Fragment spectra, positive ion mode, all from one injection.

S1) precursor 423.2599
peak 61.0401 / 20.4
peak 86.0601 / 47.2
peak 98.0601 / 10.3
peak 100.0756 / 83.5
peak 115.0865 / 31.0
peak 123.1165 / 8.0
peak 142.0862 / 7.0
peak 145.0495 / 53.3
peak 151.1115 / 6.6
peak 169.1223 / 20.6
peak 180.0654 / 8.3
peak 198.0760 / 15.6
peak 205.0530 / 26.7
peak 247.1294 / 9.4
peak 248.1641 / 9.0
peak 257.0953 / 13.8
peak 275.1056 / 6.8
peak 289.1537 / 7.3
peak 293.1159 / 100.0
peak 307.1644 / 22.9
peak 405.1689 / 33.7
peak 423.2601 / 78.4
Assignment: Ion formula probably C21H35N4O5+. This spectrum alone may not be enough to confirm it. Observed at 144 s.
Peak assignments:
423.2601: precursor
307.1644: C16H23N2O4+
289.1537: C16H21N2O3+
248.1641: C15H22NO2+
247.1294: C10H19N2O5+
198.0760: C9H12NO4+
180.0654: C9H10NO3+
169.1223: C10H17O2+
151.1115: C10H15O+
145.0495: C6H9O4+
142.0862: C7H12NO2+
123.1165: C9H15+
115.0865: C5H11N2O+
100.0756: C5H10NO+
98.0601: C5H8NO+
86.0601: C4H8NO+

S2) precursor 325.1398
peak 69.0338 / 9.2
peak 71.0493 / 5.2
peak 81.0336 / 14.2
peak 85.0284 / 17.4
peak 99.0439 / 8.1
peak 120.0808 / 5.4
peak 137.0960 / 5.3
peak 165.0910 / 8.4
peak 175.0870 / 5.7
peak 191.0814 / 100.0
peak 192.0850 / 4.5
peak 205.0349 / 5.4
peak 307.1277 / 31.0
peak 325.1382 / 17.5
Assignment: Likely Quinoxalinedione + 2Methyl +, Cc1cc2[nH]c(=O)c(=O)n(CC(O)C(O)C(O)CO)c2cc1C (C15H20N2O6, [M+H]+). Likely class: Diazanaphthalenes. Observed at 147 s.
Peak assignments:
325.1382: precursor
307.1277: C15H19N2O5+ (H2O lost)
191.0814: C10H11N2O2+
175.0870: C10H11N2O+
165.0910: C10H13O2+
137.0960: C9H13O+
120.0808: C8H10N+
99.0439: C5H7O2+
85.0284: C4H5O2+
81.0336: C5H5O+
71.0493: C4H7O+
69.0338: C4H5O+
Structure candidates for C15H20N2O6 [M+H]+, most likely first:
0.80 Quinoxalinedione + 2Methyl +, Cc1cc2[nH]c(=O)c(=O)n(CC(O)C(O)C(O)CO)c2cc1C
0.20 something else

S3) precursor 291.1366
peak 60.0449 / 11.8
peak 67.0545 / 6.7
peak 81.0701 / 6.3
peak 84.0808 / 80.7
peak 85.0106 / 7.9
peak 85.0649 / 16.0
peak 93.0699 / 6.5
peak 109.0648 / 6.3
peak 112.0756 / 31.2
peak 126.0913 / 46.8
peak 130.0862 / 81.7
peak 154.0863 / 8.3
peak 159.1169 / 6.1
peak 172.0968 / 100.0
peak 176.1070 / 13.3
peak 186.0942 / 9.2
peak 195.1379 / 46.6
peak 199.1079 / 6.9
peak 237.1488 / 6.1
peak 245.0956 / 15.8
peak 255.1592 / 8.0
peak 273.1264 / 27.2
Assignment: Precursor loses H2O to 273.1264, C2H6O to 245.0956. Tentative formulas, best first: C12H23N2O4S+ 0.88. Top candidate: [M+H]+ of C12H22N2O4S. If C12H23N2O4S+: fragments: 273.1264 C12H21N2O3S+, 245.0956 C10H17N2O3S+, 199.1079 C9H15N2O3+, 195.1379 C12H19O2+, 186.0942 C9H16NOS+, 176.1070 C11H14NO+, 172.0968 C8H14NO3+, 159.1169 C12H15+, 154.0863 C8H12NO2+, 130.0862 C6H12NO2+, 126.0913 C7H12NO+, 112.0756 C6H10NO+, 109.0648 C7H9O+, 93.0699 C7H9+, 85.0649 C5H9O+, 85.0106 C4H5S+, 84.0808 C5H10N+, 81.0701 C6H9+, 67.0545 C5H7+, 60.0449 C2H6NO+. Observed at 154 s.

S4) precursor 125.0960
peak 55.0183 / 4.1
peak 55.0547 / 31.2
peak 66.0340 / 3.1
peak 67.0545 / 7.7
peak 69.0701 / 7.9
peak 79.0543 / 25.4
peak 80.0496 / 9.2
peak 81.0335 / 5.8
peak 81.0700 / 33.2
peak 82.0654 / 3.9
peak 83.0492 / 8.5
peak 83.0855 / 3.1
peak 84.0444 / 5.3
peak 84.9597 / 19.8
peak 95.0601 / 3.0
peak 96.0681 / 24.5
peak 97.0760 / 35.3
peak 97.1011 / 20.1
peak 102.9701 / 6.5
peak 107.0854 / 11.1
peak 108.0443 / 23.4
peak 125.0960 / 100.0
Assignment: The ion is C8H13O+. Observed at 160 s.
Peak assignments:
125.0960: precursor
107.0854: C8H11+ (H2O lost)
97.1011: C7H13+ (CO lost)
83.0855: C6H11+ (C2H2O lost)
83.0492: C5H7O+ (C3H6 lost)
81.0700: C6H9+ (C2H4O lost)
81.0335: C5H5O+ (C3H8 lost)
79.0543: C6H7+ (C2H6O lost)
69.0701: C5H9+ (C3H4O lost)
67.0545: C5H7+ (C3H6O lost)
55.0547: C4H7+ (C4H6O lost)
55.0183: C3H3O+ (C5H10 lost)

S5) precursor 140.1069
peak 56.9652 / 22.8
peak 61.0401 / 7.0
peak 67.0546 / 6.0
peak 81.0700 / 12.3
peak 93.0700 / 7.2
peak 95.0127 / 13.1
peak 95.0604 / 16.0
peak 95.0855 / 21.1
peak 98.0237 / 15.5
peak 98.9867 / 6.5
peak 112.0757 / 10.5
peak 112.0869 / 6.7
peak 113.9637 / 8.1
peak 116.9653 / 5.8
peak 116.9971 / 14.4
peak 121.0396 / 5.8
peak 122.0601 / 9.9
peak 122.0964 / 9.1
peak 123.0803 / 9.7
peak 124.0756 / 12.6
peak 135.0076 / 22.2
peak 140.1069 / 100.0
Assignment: The ion is C8H14NO+. Observed at 170 s.

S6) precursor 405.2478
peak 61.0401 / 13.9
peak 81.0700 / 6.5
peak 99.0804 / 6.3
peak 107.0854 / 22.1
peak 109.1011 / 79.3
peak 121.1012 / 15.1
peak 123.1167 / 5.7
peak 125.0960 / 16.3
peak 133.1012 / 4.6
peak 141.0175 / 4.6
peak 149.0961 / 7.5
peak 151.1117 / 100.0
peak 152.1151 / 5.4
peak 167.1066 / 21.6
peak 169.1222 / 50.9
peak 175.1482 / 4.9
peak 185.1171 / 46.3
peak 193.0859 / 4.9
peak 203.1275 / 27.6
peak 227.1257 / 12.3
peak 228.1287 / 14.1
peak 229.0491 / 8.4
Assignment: Ion formula probably C20H37O8+. Observed at 173 s.
Peak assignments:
203.1275: C10H19O4+
193.0859: C11H13O3+
185.1171: C10H17O3+
175.1482: C13H19+
169.1222: C10H17O2+
167.1066: C10H15O2+
151.1117: C10H15O+
149.0961: C10H13O+
141.0175: C6H5O4+
133.1012: C10H13+
125.0960: C8H13O+
123.1167: C9H15+
121.1012: C9H13+
109.1011: C8H13+
107.0854: C8H11+
99.0804: C6H11O+
81.0700: C6H9+

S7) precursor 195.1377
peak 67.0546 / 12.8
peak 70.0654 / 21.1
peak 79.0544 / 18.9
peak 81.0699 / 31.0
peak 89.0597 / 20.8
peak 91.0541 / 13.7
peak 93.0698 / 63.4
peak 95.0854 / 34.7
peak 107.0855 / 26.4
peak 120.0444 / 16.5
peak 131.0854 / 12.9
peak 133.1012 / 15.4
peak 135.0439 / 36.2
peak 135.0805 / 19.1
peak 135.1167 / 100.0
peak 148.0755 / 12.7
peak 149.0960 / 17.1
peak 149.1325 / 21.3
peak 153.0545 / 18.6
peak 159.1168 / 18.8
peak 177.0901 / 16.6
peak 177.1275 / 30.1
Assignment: Precursor loses H2O to 177.1275, 2 H2O to 159.1168, CH2O2 to 149.1325, C2H4O2 to 135.1167. Fragments with one fitting formula: 149.1325 C11H17+, 149.0960 C10H13O+, 135.1167 C10H15+, 135.0805 C9H11O+, 133.1012 C10H13+, 107.0855 C8H11+, 95.0854 C7H11+, 93.0698 C7H9+, 91.0541 C7H7+, 89.0597 C4H9O2+, 81.0699 C6H9+, 79.0544 C6H7+, 67.0546 C5H7+. Observed at 177 s.

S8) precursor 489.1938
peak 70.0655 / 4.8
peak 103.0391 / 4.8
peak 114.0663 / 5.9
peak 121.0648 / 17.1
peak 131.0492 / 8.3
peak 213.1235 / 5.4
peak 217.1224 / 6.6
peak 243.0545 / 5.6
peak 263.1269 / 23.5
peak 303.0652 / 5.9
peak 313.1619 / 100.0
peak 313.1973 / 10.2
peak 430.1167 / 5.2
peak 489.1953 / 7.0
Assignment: Ion C20H34NaO12+, likely [M+Na]+ of C20H34O12; structure open. Likely class: Fatty Acyls. This ion alone may not settle the call. Observed at 181 s.
Peak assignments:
489.1953: precursor
313.1973: C15H30NaO5+
313.1619: C14H26NaO6+
263.1269: C15H19O4+
217.1224: C14H17O2+
131.0492: C9H7O+
121.0648: C8H9O+
103.0391: C4H7O3+

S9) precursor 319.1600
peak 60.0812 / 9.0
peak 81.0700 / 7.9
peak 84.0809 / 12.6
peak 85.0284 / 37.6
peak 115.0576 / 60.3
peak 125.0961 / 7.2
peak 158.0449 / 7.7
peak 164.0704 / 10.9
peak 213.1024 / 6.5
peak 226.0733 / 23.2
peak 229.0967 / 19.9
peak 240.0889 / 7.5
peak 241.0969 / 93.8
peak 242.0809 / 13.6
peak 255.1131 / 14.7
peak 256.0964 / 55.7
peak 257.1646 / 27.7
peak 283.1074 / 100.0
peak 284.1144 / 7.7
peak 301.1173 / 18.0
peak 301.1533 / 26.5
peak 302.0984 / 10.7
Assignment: Fragments with one fitting formula: 158.0449 C6H8NO4+, 85.0284 C4H5O2+, 84.0809 C5H10N+, 81.0700 C6H9+, 60.0812 C3H10N+. Observed at 187 s.

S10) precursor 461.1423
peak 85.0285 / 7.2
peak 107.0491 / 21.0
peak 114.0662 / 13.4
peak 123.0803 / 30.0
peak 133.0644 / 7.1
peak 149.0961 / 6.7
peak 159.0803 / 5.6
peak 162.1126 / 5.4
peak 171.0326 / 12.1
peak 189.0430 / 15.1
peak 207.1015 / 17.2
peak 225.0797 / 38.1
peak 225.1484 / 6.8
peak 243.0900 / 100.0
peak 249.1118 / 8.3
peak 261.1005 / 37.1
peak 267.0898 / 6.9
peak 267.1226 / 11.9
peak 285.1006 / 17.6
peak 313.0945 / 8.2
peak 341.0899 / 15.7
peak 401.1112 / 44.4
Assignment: Fragments with one fitting formula: 162.1126 C7H16NO3+, 149.0961 C10H13O+, 123.0803 C8H11O+, 114.0662 C4H8N3O+, 107.0491 C7H7O+, 85.0285 C4H5O2+. Observed at 188 s.

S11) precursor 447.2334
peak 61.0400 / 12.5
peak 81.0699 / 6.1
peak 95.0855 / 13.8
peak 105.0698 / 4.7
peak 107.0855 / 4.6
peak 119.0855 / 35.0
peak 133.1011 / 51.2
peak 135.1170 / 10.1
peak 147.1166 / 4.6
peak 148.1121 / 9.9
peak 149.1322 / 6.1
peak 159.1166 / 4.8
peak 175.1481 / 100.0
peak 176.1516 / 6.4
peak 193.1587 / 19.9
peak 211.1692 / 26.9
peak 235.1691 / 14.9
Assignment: Ion formula probably C20H35N2O9+. This ion alone may not settle the call. Observed at 198 s.
Peak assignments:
235.1691: C15H23O2+
211.1692: C13H23O2+
193.1587: C13H21O+
175.1481: C13H19+
159.1166: C12H15+
149.1322: C11H17+
148.1121: C10H14N+
147.1166: C11H15+
135.1170: C10H15+
133.1011: C10H13+
119.0855: C9H11+
107.0855: C8H11+
105.0698: C8H9+
95.0855: C7H11+
81.0699: C6H9+

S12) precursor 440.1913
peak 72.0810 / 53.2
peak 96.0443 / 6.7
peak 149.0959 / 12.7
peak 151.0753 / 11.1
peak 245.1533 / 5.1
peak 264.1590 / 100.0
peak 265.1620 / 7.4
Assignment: Ion C21H30NO9+, likely [M+H]+ of C21H29NO9; structure open. Likely class: Organooxygen compounds. Observed at 200 s.
Peak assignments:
264.1590: C15H22NO3+
245.1533: C16H21O2+
151.0753: C9H11O2+
149.0959: C10H13O+
96.0443: C5H6NO+
72.0810: C4H10N+

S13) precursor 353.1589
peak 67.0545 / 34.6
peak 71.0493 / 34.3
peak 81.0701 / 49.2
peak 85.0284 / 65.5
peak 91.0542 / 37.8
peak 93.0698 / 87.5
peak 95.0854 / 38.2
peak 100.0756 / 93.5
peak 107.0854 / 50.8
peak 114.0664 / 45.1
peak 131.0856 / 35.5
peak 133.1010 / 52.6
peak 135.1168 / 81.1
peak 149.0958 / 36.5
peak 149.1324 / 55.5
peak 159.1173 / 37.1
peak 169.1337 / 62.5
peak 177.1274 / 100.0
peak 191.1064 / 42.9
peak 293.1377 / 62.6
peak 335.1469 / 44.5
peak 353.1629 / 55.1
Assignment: Precursor loses C2H4O2 to 293.1377, C6H10O5 to 191.1064, C6H8O6 to 177.1274. Fragments with one fitting formula: 169.1337 C9H17N2O+, 159.1173 C12H15+, 149.1324 C11H17+, 149.0958 C10H13O+, 135.1168 C10H15+, 133.1010 C10H13+, 131.0856 C10H11+, 114.0664 C4H8N3O+, 107.0854 C8H11+, 100.0756 C5H10NO+, 95.0854 C7H11+, 93.0698 C7H9+, 91.0542 C7H7+, 85.0284 C4H5O2+, 81.0701 C6H9+, 71.0493 C4H7O+, 67.0545 C5H7+. Observed at 215 s.

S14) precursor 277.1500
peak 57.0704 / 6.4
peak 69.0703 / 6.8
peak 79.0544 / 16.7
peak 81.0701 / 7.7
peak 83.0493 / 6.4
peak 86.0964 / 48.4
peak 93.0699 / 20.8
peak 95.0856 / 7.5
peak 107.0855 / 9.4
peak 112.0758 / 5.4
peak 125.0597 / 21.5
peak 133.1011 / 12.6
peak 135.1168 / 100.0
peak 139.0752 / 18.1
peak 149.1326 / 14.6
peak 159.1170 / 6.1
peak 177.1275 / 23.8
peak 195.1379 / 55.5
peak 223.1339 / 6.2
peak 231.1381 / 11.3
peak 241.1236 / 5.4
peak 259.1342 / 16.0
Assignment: Fragments with one fitting formula: 112.0758 C6H10NO+, 86.0964 C5H12N+, 69.0703 C5H9+, 57.0704 C4H9+. Observed at 218 s.

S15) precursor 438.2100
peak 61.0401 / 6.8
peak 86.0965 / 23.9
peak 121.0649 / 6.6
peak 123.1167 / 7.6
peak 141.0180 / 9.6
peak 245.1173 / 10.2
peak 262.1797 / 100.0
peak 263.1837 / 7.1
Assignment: Fragments with one fitting formula: 123.1167 C9H15+, 121.0649 C8H9O+, 86.0965 C5H12N+. Observed at 221 s.

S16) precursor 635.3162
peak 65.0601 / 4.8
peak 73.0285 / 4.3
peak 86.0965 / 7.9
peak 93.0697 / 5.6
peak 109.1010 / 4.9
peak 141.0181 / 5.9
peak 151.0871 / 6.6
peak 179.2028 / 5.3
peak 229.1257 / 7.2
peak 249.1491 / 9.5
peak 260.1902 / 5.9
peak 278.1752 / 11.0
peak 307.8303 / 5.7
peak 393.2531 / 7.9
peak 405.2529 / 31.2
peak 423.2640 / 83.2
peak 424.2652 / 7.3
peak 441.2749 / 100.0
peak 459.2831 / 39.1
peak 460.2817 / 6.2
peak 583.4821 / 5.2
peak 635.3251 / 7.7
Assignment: Precursor loses C6H8O6 to 459.2831. Fragments with one fitting formula: 151.0871 C8H11N2O+, 93.0697 C7H9+, 86.0965 C5H12N+. Tentative formulas, best first: C32H47N2O11+ 0.08. Observed at 225 s.

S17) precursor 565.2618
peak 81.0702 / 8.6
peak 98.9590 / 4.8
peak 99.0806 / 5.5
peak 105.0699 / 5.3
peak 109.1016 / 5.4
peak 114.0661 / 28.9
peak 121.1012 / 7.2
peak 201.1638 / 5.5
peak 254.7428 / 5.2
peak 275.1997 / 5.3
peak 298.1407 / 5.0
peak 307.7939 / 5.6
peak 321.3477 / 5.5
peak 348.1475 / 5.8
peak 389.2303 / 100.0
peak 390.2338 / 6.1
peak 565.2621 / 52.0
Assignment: Ion formula probably C27H42NaO11+. Observed at 227 s.
Peak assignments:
565.2621: precursor
389.2303: C21H34NaO5+
275.1997: C18H27O2+
201.1638: C15H21+
121.1012: C9H13+
109.1016: C8H13+
105.0699: C8H9+
99.0806: C6H11O+
81.0702: C6H9+
Structure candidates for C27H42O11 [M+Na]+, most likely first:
0.34 CC12CCC(O)CC1CCC1C2C(O)CC2(C)C1CCC2(O)C(=O)COC1OC(C(=O)O)C(O)C(O)C1O
0.66 something else

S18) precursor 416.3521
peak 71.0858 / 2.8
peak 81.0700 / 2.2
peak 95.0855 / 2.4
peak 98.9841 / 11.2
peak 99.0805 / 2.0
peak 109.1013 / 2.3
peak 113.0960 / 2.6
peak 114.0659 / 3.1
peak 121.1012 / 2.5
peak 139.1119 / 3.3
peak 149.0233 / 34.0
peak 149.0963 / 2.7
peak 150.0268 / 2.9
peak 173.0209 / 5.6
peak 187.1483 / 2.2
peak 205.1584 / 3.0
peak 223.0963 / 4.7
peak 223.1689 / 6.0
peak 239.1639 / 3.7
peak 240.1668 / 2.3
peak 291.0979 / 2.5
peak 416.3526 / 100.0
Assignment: Fragments with one fitting formula: 149.0963 C10H13O+, 139.1119 C9H15O+, 121.1012 C9H13+, 114.0659 C4H8N3O+, 113.0960 C7H13O+, 109.1013 C8H13+, 99.0805 C6H11O+, 95.0855 C7H11+, 81.0700 C6H9+, 71.0858 C5H11+. Observed at 229 s.

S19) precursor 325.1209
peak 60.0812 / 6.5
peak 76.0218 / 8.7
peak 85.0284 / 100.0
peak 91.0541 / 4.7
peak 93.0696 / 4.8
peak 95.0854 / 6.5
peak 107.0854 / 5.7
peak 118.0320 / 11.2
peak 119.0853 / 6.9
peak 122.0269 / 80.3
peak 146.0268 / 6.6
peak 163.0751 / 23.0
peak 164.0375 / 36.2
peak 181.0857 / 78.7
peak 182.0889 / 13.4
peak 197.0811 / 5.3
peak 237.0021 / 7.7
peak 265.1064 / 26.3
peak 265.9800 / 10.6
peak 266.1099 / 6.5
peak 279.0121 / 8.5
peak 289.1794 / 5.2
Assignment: Ion formula probably C15H21N2O4S+. This spectrum alone may not be enough to confirm it. Observed at 231 s.
Peak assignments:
197.0811: C10H13O4+
181.0857: C10H13O3+
164.0375: C5H10NO3S+
163.0751: C10H11O2+
146.0268: C5H8NO2S+
122.0269: C3H8NO2S+
119.0853: C9H11+
118.0320: C4H8NOS+
107.0854: C8H11+
95.0854: C7H11+
93.0696: C7H9+
91.0541: C7H7+
85.0284: C4H5O2+
76.0218: C2H6NS+
60.0812: C3H10N+

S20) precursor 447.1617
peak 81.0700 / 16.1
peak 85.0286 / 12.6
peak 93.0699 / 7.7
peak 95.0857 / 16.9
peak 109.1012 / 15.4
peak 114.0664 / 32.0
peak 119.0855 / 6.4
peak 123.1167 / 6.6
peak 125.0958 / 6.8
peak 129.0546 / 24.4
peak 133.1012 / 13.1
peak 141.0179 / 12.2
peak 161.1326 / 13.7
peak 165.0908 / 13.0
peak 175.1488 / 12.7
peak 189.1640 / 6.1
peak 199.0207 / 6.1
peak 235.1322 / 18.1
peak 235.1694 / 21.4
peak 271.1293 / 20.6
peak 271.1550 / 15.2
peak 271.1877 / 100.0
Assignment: Ion formula probably C21H28NaO9+. Observed at 235 s.
Peak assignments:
271.1550: C14H23O5+
271.1293: C15H20NaO3+
235.1694: C15H23O2+
235.1322: C14H19O3+
199.0207: C6H8NaO6+
189.1640: C14H21+
175.1488: C13H19+
165.0908: C10H13O2+
161.1326: C12H17+
141.0179: C6H5O4+
133.1012: C10H13+
129.0546: C6H9O3+
125.0958: C8H13O+
123.1167: C9H15+
119.0855: C9H11+
109.1012: C8H13+
95.0857: C7H11+
93.0699: C7H9+
85.0286: C4H5O2+
81.0700: C6H9+

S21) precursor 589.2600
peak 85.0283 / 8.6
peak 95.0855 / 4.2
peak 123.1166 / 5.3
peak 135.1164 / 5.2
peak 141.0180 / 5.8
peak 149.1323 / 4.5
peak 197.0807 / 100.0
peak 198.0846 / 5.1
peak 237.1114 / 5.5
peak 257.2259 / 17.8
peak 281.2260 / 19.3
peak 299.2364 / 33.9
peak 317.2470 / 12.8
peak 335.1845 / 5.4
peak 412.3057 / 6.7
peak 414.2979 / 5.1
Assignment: Fragments with one fitting formula: 135.1164 C10H15+, 123.1166 C9H15+, 85.0283 C4H5O2+. Observed at 243 s.

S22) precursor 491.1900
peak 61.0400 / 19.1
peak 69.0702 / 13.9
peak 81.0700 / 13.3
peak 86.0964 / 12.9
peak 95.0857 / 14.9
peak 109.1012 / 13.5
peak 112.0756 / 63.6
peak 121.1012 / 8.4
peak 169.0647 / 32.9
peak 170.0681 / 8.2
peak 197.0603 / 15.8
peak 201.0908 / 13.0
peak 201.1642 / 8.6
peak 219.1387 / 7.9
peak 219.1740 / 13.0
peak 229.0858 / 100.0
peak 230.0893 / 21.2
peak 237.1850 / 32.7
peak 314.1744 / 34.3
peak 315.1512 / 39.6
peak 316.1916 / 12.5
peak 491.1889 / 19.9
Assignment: Fragments with one fitting formula: 121.1012 C9H13+, 112.0756 C6H10NO+, 109.1012 C8H13+, 95.0857 C7H11+, 86.0964 C5H12N+, 81.0700 C6H9+, 69.0702 C5H9+. Observed at 247 s.

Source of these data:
Organism or sample type: Homo sapiens
Mass spectrometer: Q Exactive
Preparation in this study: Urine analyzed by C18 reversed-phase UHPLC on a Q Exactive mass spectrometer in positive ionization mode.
Method: C18 RP-UHPLC positive mode, Q Exactive
Clinical group: healthy
Material: urine
Study: SEED Grants - - Urine
